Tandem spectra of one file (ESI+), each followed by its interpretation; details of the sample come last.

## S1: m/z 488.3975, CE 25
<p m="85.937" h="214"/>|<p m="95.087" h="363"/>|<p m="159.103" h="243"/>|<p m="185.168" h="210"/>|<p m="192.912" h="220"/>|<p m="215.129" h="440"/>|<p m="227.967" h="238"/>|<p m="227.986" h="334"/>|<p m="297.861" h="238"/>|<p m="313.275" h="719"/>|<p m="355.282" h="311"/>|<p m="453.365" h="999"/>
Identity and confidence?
The ion is C27H54NO6+. This scan alone may not settle the call. RT 235 s.

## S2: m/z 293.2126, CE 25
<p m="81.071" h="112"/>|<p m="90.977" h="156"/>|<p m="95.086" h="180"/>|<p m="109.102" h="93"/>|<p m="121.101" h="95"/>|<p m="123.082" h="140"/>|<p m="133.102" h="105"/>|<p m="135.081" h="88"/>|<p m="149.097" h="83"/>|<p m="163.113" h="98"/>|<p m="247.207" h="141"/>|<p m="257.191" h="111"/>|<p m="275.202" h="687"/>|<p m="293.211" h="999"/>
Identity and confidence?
Mass differences fit H2O to 275.202, CH2O2 to 247.207. Small ions: 163.113 C11H15O+, 149.097 C10H13O+, 133.102 C10H13+, 123.082 C8H11O+, 109.102 C8H13+, 95.086 C7H11+, 81.071 C6H9+. RT 218 s.

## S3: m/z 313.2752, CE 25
<p m="81.071" h="217"/> <C6H9+>|<p m="83.087" h="220"/> <C6H11+>|<p m="85.102" h="166"/> <C6H13+>|<p m="90.978" h="128"/>|<p m="95.086" h="325"/> <C7H11+>|<p m="97.102" h="251"/> <C7H13+>|<p m="109.102" h="205"/> <C8H13+>|<p m="111.118" h="117"/> <C8H15+>|<p m="123.118" h="185"/> <C9H15+>|<p m="217.196" h="129"/> <C16H25+ (C3H12O3 lost)>|<p m="271.227" h="487"/>|<p m="277.217" h="253"/>|<p m="295.227" h="291"/>|<p m="313.275" h="999"/> <precursor>
Best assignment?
The ion is C19H37O3+. The spectrum may be mixed. RT 249 s.

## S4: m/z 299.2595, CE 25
<p m="81.071" h="971"/> <C6H9+>|<p m="83.086" h="737"/> <C6H11+>|<p m="95.086" h="992"/> <C7H11+>|<p m="97.102" h="793"/> <C7H13+>|<p m="109.102" h="999"/> <C8H13+>|<p m="121.102" h="472"/> <C9H13+>|<p m="123.118" h="443"/> <C9H15+>|<p m="133.102" h="514"/> <C10H13+>|<p m="164.922" h="468"/>|<p m="179.181" h="434"/> <C13H23+>|<p m="245.228" h="905"/> <C18H29+ (3 H2O lost)>|<p m="257.177" h="836"/>|<p m="263.238" h="647"/> <C18H31O+ (2 H2O lost)>|<p m="299.259" h="523"/> <precursor>
Which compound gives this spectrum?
C18H35O3+; most likely C18H34O3 as [M+H]+. No structure assigned. The spectrum may be mixed. RT 224 s.
Structure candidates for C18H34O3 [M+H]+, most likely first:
FA 18:1+1O, CCCCCCCCC1OC1CCCCCCCC(=O)O 11%
10-Oxooctadecanoic acid, CCCCCCCCC(=O)CCCCCCCCC(=O)O 5%
12-Oxooctadecanoic acid, CCCCCCC(=O)CCCCCCCCCCC(=O)O 4%
none of these 80%

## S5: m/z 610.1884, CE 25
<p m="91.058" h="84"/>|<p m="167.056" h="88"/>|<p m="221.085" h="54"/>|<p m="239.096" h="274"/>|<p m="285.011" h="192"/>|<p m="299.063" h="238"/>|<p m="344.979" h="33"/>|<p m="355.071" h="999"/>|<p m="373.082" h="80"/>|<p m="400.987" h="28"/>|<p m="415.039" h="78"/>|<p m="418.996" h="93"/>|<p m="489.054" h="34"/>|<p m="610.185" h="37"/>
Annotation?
Reads as siloxane background ion. RT 226 s.

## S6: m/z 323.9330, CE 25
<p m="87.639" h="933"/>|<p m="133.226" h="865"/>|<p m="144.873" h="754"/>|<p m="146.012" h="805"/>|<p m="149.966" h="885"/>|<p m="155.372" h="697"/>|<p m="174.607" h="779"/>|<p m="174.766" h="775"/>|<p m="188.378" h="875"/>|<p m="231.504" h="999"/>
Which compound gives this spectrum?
Reads as inorganic or metal-containing ion. This scan alone may not settle the call. RT 233 s.

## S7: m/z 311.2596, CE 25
<p m="81.071" h="410"/> <C6H9+>|<p m="95.087" h="730"/> <C7H11+>|<p m="109.102" h="444"/> <C8H13+>|<p m="121.102" h="322"/> <C9H13+>|<p m="123.118" h="258"/> <C9H15+>|<p m="135.117" h="312"/> <C10H15+>|<p m="141.128" h="301"/> <C9H17O+>|<p m="149.097" h="243"/> <C10H13O+>|<p m="164.921" h="434"/>|<p m="247.207" h="319"/> <C17H27O+ (C2H8O2 lost)>|<p m="261.222" h="256"/>|<p m="275.201" h="999"/>|<p m="279.232" h="539"/>|<p m="293.211" h="959"/>
Which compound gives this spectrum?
The ion is C19H35O3+. Another ion of the same compound would help confirm this. The spectrum may be mixed. RT 227 s.

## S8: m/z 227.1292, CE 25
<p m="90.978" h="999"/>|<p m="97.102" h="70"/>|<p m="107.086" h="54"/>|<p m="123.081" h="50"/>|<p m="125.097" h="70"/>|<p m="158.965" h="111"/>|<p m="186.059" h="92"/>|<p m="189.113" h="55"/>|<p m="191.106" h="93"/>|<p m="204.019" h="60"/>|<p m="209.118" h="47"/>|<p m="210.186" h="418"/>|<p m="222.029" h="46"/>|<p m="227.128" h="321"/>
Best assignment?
Best ion formula, uncertain: C12H19O4+. May be an in-source fragment. Some main peaks are unassigned, so the spectrum may be mixed. The spectrum may be mixed. RT 223 s.

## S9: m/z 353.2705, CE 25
<p m="90.977" h="268"/>|<p m="95.087" h="334"/> <C7H11+>|<p m="109.102" h="394"/> <C8H13+>|<p m="110.909" h="223"/>|<p m="121.102" h="391"/> <C9H13+>|<p m="123.117" h="243"/> <C9H15+>|<p m="135.118" h="250"/> <C10H15+>|<p m="183.138" h="278"/> <C11H19O2+>|<p m="251.238" h="262"/> <C17H31O+>|<p m="279.231" h="434"/>|<p m="293.214" h="239"/> <C18H29O3+ (C3H8O lost)>|<p m="306.907" h="299"/>|<p m="310.668" h="237"/>|<p m="353.272" h="999"/> <precursor>
Annotation?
The ion is C21H37O4+. RT 230 s.

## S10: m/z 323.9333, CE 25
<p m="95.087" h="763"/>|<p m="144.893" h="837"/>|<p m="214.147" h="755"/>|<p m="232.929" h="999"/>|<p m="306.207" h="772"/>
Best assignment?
Reads as inorganic or metal-containing ion. This scan alone may not settle the call. RT 252 s.

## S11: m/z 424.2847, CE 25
<p m="89.061" h="396"/>|<p m="96.993" h="999"/> <C4HO3+>|<p m="133.086" h="321"/>|<p m="148.919" h="240"/>|<p m="229.813" h="442"/>|<p m="239.149" h="458"/>|<p m="252.136" h="301"/>
What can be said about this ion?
Best ion formula, uncertain: C22H43KNO4+. Another ion of the same compound would help confirm this. RT 221 s.

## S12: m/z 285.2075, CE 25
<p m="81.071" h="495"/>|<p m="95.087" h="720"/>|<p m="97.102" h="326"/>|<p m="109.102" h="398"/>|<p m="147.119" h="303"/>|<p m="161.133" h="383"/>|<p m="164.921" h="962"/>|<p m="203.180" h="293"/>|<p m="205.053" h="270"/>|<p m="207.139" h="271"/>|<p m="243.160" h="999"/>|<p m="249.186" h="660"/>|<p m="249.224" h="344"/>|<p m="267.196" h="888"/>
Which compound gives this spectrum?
The ion is C16H29O4+. The spectrum may be mixed. RT 243 s.

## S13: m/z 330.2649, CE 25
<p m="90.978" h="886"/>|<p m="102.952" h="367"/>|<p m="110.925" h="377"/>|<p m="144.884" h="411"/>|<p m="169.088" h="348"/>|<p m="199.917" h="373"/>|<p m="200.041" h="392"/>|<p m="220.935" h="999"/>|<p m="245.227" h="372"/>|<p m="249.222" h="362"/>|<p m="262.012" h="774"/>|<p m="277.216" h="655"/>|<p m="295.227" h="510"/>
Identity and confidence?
Best ion formula, uncertain: C18H36NO4+. This scan alone may not settle the call. Some main peaks are unassigned, so the spectrum may be mixed. RT 213 s.

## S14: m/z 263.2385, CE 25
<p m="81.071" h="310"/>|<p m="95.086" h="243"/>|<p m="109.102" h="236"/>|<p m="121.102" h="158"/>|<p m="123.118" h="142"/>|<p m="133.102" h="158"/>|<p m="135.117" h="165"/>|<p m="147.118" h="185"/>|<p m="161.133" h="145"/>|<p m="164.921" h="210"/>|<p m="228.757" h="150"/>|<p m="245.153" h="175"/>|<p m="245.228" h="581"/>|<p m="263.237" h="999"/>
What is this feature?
Ranked ion formulas (unconfirmed): C18H31O+ (60% of fragment height). Under C18H31O+: fragment formulas: 245.228 C18H29+, 147.118 C11H15+, 135.117 C10H15+, 133.102 C10H13+, 123.118 C9H15+, 121.102 C9H13+, 109.102 C8H13+, 95.086 C7H11+, 81.071 C6H9+. Mass differences fit H2O to 245.228. RT 230 s.

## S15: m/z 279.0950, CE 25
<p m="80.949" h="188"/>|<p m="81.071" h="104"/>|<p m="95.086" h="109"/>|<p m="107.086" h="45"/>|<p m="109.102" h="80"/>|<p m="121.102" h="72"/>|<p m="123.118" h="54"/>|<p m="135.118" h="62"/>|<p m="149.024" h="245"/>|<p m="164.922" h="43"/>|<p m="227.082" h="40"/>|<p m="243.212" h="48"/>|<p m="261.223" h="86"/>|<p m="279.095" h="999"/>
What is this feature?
Small ions: 95.086 C7H11+, 81.071 C6H9+. The spectrum may be mixed. RT 231 s.

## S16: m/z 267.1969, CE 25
<p m="81.071" h="182"/> <C6H9+>|<p m="95.086" h="286"/> <C7H11+>|<p m="109.102" h="126"/> <C8H13+>|<p m="121.102" h="162"/> <C9H13+>|<p m="123.081" h="132"/> <C8H11O+>|<p m="133.102" h="123"/> <C10H13+>|<p m="135.117" h="153"/> <C10H15+>|<p m="203.180" h="149"/> <C15H23+ (CH2O2 + H2O lost)>|<p m="220.908" h="192"/>|<p m="221.191" h="121"/>|<p m="239.202" h="161"/> <C15H27O2+ (CO lost)>|<p m="249.152" h="135"/>|<p m="249.185" h="977"/>|<p m="267.197" h="999"/> <precursor>
Which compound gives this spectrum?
The ion is C16H27O3+. RT 227 s.

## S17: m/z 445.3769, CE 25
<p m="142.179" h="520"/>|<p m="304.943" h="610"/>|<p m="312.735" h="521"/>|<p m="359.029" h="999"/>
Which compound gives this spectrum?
Reads as siloxane background ion. This scan alone may not settle the call. RT 218 s.

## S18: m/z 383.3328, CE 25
<p m="81.071" h="28"/> <C6H9+>|<p m="95.086" h="10"/> <C7H11+>|<p m="109.102" h="6"/> <C8H13+>|<p m="123.118" h="7"/> <C9H15+>|<p m="157.102" h="7"/> <C12H13+>|<p m="247.243" h="10"/> <C18H31+>|<p m="365.321" h="12"/>|<p m="383.332" h="999"/> <precursor>
Identity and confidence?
Tentatively 3,5-cholestadien-7-one, CC(C)CCCC(C)C1CCC2C3C(=O)C=C4C=CCCC4(C)C3CCC12C (C27H42O, [M+H]+). Likely class: Steroids and steroid derivatives. RT 226 s.
Structure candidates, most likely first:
3,5-cholestadien-7-one, CC(C)CCCC(C)C1CCC2C3C(=O)C=C4C=CCCC4(C)C3CCC12C as [M+H]+ 50%
CC(C)CCCC(C)C1CCC2C3=CC=C4CC(=O)CCC4(C)C3CCC21C as [M+H]+ 13%
7-Oxocholesterol, CC(C)CCCC(C)C1CCC2C3C(=O)C=C4CC(O)CCC4(C)C3CCC12C as [M+H-H2O]+ 4%
CC(C)CCCC(C)C1CCC2C3C(C=O)=C4C=CCCC4(C)C3CCC12C as [M+H]+ 4%
none of these 29%

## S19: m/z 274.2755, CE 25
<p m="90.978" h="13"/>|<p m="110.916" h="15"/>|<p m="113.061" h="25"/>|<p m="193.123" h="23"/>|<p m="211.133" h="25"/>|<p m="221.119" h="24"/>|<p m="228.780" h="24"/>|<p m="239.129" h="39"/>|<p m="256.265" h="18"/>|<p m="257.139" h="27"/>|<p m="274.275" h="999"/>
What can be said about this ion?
Best ion formula, uncertain: C16H36NO2+. RT 236 s.

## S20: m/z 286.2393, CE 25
<p m="81.071" h="84"/> <C6H9+>|<p m="95.087" h="74"/> <C7H11+>|<p m="121.103" h="52"/> <C9H13+>|<p m="127.113" h="55"/> <C8H15O+>|<p m="141.128" h="163"/> <C9H17O+>|<p m="155.144" h="146"/> <C10H19O+>|<p m="205.196" h="107"/>|<p m="215.180" h="85"/> <C16H23+ (H9NO3 lost)>|<p m="223.207" h="129"/> <C15H27O+ (CH5NO2 lost)>|<p m="226.181" h="89"/>|<p m="227.167" h="128"/>|<p m="233.191" h="146"/> <C16H25O+ (2 H2O + NH3 lost)>|<p m="251.202" h="999"/>|<p m="269.212" h="708"/> <C16H29O3+ (NH3 lost)>
Best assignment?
C16H32NO3+; most likely C16H28O3 as [M+NH4]+. No structure assigned. RT 238 s.

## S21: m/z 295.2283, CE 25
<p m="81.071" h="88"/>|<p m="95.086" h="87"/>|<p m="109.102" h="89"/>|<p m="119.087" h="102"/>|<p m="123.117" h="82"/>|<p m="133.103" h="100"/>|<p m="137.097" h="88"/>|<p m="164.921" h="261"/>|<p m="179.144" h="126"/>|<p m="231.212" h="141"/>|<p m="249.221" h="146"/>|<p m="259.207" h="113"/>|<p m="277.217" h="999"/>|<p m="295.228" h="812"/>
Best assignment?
The ion is C18H31O3+. RT 224 s.

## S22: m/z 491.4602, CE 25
<p m="210.186" h="999"/> <C13H24NO+>|<p m="227.155" h="32"/>|<p m="227.213" h="349"/> <C13H27N2O+>|<p m="227.237" h="30"/>|<p m="422.804" h="68"/>|<p m="474.435" h="82"/> <C31H56NO2+ (NH3 lost)>|<p m="491.460" h="57"/> <precursor>
Identity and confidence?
C31H59N2O2+; most likely C31H58N2O2 as [M+H]+. No structure assigned. RT 231 s.

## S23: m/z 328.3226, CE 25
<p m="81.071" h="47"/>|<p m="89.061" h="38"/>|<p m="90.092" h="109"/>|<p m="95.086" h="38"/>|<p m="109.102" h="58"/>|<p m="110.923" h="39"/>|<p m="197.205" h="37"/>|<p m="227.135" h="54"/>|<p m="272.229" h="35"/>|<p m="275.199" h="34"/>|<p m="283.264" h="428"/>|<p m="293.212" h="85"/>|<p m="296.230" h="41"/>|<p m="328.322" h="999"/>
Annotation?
The ion is C20H42NO2+. The spectrum may be mixed. RT 249 s.

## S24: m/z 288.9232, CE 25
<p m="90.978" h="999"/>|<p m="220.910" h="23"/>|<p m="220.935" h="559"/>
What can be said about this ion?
Reads as inorganic or metal-containing ion. This scan alone may not settle the call. RT 214 s.

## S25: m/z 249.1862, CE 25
<p m="81.071" h="188"/> <C6H9+>|<p m="95.087" h="180"/> <C7H11+>|<p m="119.087" h="227"/> <C9H11+>|<p m="121.102" h="259"/> <C9H13+>|<p m="133.103" h="226"/> <C10H13+>|<p m="147.118" h="177"/> <C11H15+>|<p m="180.896" h="381"/>|<p m="203.180" h="256"/>|<p m="221.192" h="284"/> <C15H25O+ (CO lost)>|<p m="226.001" h="328"/>|<p m="231.139" h="179"/>|<p m="231.176" h="276"/> <C16H23O+ (H2O lost)>|<p m="244.012" h="199"/>|<p m="249.187" h="999"/> <precursor>
Best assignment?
The ion is C16H25O2+. RT 240 s.

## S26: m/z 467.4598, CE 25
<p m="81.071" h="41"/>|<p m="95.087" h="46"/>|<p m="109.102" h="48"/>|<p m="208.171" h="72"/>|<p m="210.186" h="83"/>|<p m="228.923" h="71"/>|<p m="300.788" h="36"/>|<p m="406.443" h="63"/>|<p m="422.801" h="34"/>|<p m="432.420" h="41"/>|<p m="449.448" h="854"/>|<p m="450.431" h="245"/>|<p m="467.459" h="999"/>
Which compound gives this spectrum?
The ion is C29H59N2O2+. RT 250 s.

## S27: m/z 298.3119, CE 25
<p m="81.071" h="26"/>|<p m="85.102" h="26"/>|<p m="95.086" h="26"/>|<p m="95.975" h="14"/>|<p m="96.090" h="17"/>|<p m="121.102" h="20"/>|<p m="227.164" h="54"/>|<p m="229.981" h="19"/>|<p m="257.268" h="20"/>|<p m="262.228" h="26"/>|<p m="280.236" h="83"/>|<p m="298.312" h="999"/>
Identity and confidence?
The ion is C19H40NO+. This scan alone may not settle the call. RT 224 s.

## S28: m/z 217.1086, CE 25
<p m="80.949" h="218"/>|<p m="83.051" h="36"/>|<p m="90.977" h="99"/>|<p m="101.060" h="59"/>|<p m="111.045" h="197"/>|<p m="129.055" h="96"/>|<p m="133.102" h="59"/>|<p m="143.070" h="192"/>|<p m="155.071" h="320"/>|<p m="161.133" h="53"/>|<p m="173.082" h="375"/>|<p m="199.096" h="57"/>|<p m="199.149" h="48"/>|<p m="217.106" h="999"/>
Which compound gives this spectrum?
Small ions: 111.045 C6H7O2+, 101.060 C5H9O2+. The spectrum may be mixed. RT 226 s.

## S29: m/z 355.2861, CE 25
<p m="81.071" h="286"/> <C6H9+>|<p m="83.087" h="227"/> <C6H11+>|<p m="95.086" h="316"/> <C7H11+>|<p m="97.102" h="217"/> <C7H13+>|<p m="109.102" h="214"/> <C8H13+>|<p m="121.102" h="126"/> <C9H13+>|<p m="123.118" h="157"/> <C9H15+>|<p m="141.128" h="119"/> <C9H17O+>|<p m="245.227" h="183"/>|<p m="263.238" h="203"/> <C18H31O+ (C3H8O3 lost)>|<p m="299.261" h="164"/> <C18H35O3+ (C3H4O lost)>|<p m="308.901" h="440"/>|<p m="310.284" h="119"/>|<p m="355.286" h="999"/> <precursor>
Identity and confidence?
The ion is C21H39O4+. May be an in-source fragment. RT 225 s.

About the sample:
Sample origin: Mus musculus
Instrument: Thermo Q Exactive Plus Orbitrap
Study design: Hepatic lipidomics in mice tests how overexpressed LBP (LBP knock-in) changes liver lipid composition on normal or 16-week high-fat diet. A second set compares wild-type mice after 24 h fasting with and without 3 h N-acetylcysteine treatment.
Method: positive mode, reversed phase C18
Material: liver
Genotype: LBP overexpression knock-in (LBP KI/KI)
Time: 16 weeks
Treatment: high-fat diet
Data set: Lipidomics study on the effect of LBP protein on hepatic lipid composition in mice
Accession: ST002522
